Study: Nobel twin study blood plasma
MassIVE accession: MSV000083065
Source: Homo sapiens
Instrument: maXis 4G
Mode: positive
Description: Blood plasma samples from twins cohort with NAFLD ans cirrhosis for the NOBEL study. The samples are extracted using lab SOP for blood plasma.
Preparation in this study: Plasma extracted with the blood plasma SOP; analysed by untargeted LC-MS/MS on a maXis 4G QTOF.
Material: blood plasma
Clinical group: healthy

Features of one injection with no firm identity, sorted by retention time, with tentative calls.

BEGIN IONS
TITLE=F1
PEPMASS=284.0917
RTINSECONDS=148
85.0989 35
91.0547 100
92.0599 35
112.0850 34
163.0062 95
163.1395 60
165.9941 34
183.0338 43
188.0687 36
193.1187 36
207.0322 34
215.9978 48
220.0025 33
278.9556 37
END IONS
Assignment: Low-mass fragments fit 91.0547 C7H7+. Possible markers: 91.0547 (benzyl or tropylium).

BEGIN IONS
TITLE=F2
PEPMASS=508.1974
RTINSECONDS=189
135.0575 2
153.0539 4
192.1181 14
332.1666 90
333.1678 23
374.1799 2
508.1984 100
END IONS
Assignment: Likely formula C25H30FNO9 ([M+H]+, ion C25H31FNO9+). Likely class: Organooxygen compounds.
Chance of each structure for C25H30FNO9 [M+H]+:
  COc1cc(OCC2CNCCC2c2ccc(F)cc2)ccc1OC1OC(C(=O)O)C(O)C(O)C1O 15%
  COc1cc(OC2OC(C(=O)O)C(O)C(O)C2O)ccc1OCC1CNCCC1c1ccc(F)cc1 (in silico) 5%
  COc1ccc(OCC2CNCCC2c2ccc(F)cc2)cc1OC1OC(C(=O)O)C(O)C(O)C1O (in silico) 3%
  not listed 77%
Assigned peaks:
  m/z 508.1984 precursor
  m/z 332.1666 C19H23FNO3+
  m/z 192.1181 C12H15FN+

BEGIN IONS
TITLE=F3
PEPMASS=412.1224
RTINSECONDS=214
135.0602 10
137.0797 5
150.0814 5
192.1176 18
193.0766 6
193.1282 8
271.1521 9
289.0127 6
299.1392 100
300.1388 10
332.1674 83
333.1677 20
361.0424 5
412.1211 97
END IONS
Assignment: Composition C19H23FNO6S+; not identified further. This scan alone may not settle the call.
